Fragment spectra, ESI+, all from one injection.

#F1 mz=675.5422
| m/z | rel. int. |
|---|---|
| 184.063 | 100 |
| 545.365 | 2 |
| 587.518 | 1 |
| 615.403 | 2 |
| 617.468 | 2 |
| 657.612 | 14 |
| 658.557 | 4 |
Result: Best ion formula, uncertain: C37H76N2O6P+. This scan alone may not settle the call. RT 977 s.

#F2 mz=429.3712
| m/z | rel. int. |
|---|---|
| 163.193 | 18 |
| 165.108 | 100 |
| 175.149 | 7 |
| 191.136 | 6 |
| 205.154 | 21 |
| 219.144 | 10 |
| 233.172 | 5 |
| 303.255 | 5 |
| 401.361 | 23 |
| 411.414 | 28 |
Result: The ion is C29H49O2+. This scan alone may not settle the call. Much of the strong signal is not assigned to this ion. RT 957 s.

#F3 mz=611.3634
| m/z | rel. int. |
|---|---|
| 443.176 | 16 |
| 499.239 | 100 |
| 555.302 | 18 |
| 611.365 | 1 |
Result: Neutral losses: C4H8 to 555.302. Best ion formula, uncertain: C40H52O3P+. Class: Benzene and substituted derivatives. RT 997 s.
Ranked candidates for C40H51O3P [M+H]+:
- CC(C)(C)c1ccc(OP(Oc2ccc(-c3ccccc3)cc2)Oc2ccc(C(C)(C)C)cc2C(C)(C)C)c(C(C)(C)C)c1 (in silico) (10%)
- other (90%)

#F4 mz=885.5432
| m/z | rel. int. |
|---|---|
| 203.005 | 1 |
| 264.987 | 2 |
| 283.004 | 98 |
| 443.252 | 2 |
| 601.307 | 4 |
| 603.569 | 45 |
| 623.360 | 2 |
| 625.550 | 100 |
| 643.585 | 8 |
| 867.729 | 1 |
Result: C45H83NaO13P+; most likely C45H83O13P as [M+Na]+. No structure assigned. Class: Glycerophospholipids. This scan alone may not settle the call. RT 1040 s.

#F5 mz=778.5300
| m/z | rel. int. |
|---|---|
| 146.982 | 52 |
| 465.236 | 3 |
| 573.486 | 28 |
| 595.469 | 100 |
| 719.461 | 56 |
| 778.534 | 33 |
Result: Best ion formula, uncertain: C42H78NNaO8P+. Class: Glycerophospholipids. RT 1049 s.

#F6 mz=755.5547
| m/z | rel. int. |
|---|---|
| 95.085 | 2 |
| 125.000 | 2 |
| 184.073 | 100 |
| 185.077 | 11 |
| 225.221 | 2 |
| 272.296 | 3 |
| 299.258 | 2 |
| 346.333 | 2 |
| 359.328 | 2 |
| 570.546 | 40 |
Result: Candidate ion formulas, none certain: C45H75N2O7+ (score 0.16, explains 87%). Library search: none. RT 955 s.

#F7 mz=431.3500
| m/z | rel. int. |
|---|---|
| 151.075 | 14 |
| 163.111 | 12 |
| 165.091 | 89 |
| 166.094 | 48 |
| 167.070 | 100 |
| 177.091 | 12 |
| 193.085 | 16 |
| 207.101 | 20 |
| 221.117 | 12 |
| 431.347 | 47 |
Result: Best ion formula, uncertain: C28H47O3+. This scan alone may not settle the call. RT 957 s.
Ranked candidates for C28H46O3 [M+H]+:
- CC(=CCC1=C(O)C(C)=C(C)C(=O)C1=O)CCCC(C)CCCC(C)CCCC(C)C (21%)
- CC1=C(C)C2=C(CCC(C)(CCCC(C)CCCC(C)CCCC(C)C)O2)C(=O)C1=O (15%)
- other (64%)

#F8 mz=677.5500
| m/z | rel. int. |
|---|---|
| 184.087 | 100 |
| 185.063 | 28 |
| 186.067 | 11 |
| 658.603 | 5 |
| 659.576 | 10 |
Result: Likely inorganic or metal-containing ion. This scan alone may not settle the call. RT 960 s.

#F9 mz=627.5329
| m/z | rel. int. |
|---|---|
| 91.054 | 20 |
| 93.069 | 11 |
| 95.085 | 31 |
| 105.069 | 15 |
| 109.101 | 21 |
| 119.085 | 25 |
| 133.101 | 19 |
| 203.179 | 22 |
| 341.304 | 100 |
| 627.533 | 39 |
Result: Best ion formula, uncertain: C41H71O4+. RT 1030 s.

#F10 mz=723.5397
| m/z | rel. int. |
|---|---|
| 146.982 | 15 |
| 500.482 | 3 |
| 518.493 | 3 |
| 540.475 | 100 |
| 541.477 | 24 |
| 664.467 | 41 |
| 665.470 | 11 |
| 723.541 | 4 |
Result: Neutral losses: C3H9N to 664.467. Tentatively the lipid SM 34:2;O2 (C39H77N2O6P, [M+Na]+). RT 980 s.

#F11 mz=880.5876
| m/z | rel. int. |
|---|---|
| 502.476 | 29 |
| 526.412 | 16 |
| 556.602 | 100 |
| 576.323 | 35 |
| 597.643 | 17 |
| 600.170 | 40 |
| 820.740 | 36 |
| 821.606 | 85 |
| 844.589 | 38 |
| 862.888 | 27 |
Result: Best ion formula, uncertain: C45H87NO13P+. RT 1039 s.

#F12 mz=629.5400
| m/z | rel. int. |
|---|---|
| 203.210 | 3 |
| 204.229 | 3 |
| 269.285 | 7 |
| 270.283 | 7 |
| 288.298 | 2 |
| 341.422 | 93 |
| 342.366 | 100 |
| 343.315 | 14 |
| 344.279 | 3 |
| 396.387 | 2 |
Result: Best ion formula, uncertain: C41H71O4+. The selected precursor is its M+2 isotope peak. RT 1025 s.

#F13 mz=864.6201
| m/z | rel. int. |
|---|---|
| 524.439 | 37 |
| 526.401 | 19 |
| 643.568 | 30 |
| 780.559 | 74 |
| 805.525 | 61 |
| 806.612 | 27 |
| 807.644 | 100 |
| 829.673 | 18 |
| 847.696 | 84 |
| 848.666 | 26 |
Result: Best ion formula, uncertain: C46H90NO11S+. This scan alone may not settle the call. RT 1048 s.

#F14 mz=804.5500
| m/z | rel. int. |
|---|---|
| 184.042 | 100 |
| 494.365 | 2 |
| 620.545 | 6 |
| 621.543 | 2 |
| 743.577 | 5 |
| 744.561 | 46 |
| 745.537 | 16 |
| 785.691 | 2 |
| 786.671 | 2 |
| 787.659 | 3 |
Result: The ion is C46H79NO8P+. This scan alone may not settle the call. RT 995 s.

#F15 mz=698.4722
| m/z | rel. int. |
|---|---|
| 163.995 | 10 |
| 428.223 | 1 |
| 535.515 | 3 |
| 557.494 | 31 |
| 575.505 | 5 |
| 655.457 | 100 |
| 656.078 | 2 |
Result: The ion is C36H70NNaO8P+. This scan alone may not settle the call. RT 1086 s.

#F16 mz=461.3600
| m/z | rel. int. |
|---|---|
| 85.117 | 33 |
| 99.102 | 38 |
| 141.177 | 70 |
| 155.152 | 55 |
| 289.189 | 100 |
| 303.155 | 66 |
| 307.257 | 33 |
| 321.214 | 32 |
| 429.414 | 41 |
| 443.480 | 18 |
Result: Best ion formula, uncertain: C29H49O4+. This scan alone may not settle the call. Much of the strong signal is not assigned to this ion. RT 989 s.

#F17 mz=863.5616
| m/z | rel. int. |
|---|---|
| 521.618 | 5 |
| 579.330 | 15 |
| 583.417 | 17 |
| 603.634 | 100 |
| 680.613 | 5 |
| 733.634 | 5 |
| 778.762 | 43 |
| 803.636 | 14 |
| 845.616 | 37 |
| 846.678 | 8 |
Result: Best ion formula, uncertain: C45H84O13P+. This scan alone may not settle the call. Much of the strong signal is not assigned to this ion. RT 1040 s.

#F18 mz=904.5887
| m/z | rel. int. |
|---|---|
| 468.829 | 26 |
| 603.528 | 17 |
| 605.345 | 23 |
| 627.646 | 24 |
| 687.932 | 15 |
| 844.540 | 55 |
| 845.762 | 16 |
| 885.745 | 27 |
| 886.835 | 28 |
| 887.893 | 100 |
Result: Best ion formula, uncertain: C47H87NO13P+. This scan alone may not settle the call. RT 1031 s.

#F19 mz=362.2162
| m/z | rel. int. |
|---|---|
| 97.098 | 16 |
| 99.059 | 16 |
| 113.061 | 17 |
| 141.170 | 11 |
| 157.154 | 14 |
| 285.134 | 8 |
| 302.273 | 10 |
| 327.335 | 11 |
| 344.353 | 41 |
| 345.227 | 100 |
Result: The ion is C17H32NO7+. This scan alone may not settle the call. Much of the strong signal is not assigned to this ion. RT 985 s.

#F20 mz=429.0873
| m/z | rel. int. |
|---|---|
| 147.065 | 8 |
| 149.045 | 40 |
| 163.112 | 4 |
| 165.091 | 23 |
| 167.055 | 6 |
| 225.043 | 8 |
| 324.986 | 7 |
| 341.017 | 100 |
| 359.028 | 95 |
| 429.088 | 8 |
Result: Likely siloxane background ion. RT 991 s.

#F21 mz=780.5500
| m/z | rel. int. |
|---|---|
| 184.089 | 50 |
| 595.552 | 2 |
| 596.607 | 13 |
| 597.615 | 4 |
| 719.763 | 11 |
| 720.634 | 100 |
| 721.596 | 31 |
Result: The ion is C44H79NO8P+. This scan alone may not settle the call. Much of the strong signal is not assigned to this ion. RT 1064 s.

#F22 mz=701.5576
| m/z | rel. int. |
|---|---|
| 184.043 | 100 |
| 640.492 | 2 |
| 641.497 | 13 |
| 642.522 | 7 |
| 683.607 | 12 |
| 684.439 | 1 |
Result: Best ion formula, uncertain: C39H78N2O6P+. This scan alone may not settle the call. RT 1012 s.

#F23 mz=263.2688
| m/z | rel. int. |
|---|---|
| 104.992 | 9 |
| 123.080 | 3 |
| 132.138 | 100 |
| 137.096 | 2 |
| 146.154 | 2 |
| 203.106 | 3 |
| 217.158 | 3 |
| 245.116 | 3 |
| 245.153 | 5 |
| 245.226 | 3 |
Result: Best ion formula, uncertain: C14H35N2O2+. RT 950 s.

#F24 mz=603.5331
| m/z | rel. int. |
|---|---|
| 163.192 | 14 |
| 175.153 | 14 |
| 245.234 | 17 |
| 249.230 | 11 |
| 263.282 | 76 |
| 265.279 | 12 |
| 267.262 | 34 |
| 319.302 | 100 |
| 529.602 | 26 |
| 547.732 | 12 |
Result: Best ion formula, uncertain: C39H71O4+. RT 1034 s.

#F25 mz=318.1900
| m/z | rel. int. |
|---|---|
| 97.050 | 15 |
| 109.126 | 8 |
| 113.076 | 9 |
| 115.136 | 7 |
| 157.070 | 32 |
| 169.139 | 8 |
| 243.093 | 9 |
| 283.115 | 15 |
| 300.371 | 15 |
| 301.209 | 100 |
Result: The ion is C15H28NO6+. This scan alone may not settle the call. Much of the strong signal is not assigned to this ion. RT 950 s.

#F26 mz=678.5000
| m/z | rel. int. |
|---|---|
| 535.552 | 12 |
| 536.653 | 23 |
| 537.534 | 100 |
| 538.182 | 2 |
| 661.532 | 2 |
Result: Likely inorganic or metal-containing ion. This scan alone may not settle the call. RT 1087 s.

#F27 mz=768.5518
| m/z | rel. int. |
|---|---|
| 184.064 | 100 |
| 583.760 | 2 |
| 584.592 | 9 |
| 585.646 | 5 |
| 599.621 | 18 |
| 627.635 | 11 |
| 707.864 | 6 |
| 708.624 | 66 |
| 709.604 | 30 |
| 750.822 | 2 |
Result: Best ion formula, uncertain: C43H79NO8P+. Much of the strong signal is not assigned to this ion. RT 1073 s.

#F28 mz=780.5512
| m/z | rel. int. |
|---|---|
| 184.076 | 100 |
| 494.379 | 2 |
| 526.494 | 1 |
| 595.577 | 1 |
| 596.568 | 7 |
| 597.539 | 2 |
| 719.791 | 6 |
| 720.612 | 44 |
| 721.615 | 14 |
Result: Likely the lipid PC 36:5 (C44H78NO8P, [M+H]+). This scan alone may not settle the call. RT 1036 s.

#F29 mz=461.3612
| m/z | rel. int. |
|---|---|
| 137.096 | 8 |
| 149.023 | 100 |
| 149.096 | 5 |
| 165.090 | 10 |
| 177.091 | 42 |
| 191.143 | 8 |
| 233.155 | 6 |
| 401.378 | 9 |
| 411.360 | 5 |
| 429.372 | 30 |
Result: Best ion formula, uncertain: C29H49O4+. RT 1015 s.

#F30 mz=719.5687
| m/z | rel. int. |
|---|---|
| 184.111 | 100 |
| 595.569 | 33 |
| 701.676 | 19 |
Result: Likely the lipid SM 34:1;O3 (C39H79N2O7P, [M+H]+). This scan alone may not settle the call. RT 1054 s.

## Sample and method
Organism: Homo sapiens
Instrument: LTQ Velos ETD
Study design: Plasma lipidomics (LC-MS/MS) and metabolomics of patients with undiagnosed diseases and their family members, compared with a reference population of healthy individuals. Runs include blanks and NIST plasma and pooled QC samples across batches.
Material: blood plasma
Method: LC-MS/MS lipidomics, positive mode
Data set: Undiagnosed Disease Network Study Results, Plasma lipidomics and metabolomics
